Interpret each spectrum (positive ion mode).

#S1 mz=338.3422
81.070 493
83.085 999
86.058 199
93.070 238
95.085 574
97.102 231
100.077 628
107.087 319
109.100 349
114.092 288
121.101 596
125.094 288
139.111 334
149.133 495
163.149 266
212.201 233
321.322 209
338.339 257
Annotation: Tentatively the lipid FA 22:1 amide (C22H43NO, [M+H]+). It comes off at 6.3 min.

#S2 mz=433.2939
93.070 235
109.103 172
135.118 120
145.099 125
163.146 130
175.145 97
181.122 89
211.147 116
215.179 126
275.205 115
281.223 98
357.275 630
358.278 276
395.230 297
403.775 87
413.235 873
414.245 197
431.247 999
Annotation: Tentative composition C24H42NaO5+. This ion alone may not settle the call. Much of the strong signal is not assigned to this ion. It comes off at 5.9 min.

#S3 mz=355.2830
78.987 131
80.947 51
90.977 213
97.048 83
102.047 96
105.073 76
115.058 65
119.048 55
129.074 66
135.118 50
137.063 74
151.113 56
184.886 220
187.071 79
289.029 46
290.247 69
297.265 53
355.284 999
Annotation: Tentative composition C21H39O4+. A better scan would help confirm this. It comes off at 6.7 min.

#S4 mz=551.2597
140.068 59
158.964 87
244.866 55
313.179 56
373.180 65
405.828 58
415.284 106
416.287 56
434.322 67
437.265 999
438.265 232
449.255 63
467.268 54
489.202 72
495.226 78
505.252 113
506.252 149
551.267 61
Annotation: Tentative composition C30H40NaO8+. A better scan would help confirm this. (p = 0.76). It comes off at 6.0 min.
Peaks: 437.265 = C26H38NaO4+; 449.255 = C25H37O7+; 551.267 = C30H40NaO8+ (precursor)

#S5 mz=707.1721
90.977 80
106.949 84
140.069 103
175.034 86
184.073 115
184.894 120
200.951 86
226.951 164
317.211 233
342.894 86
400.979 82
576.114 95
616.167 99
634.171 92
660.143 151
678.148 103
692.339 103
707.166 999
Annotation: No confident match or formula. It comes off at 6.6 min.

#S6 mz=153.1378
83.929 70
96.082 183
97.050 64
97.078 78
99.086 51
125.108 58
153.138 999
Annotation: Ion formula C9H17N2+; adduct and structure open. A better scan would help confirm this. It comes off at 6.4 min.

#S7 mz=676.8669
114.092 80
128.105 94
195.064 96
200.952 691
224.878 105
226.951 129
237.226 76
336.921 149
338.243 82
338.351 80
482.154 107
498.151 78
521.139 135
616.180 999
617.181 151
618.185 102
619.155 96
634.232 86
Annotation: Likely inorganic or metal-containing ion. A better scan would help confirm this. (p = 0.64). It comes off at 6.5 min.

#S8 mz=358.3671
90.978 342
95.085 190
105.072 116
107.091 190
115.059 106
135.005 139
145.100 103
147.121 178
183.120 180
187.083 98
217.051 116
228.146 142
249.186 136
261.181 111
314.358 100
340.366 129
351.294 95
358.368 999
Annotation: Ion formula C22H48NO2+; adduct and structure open. A better scan would help confirm this. Much of the strong signal is not assigned to this ion. It comes off at 6.2 min.

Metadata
Organism or sample type: Bacteroides dorei
Mass spectrometer: maXis
This injection: extract: methanol; material: bacterial culture; medium: reinforced clostridial medium with bile salts; time: 72 h anaerobic incubation; strain: Bacteroides dorei CL03T12C01; method: polar C18 reverse phase, positive ESI, maXis Q-ToF
Title: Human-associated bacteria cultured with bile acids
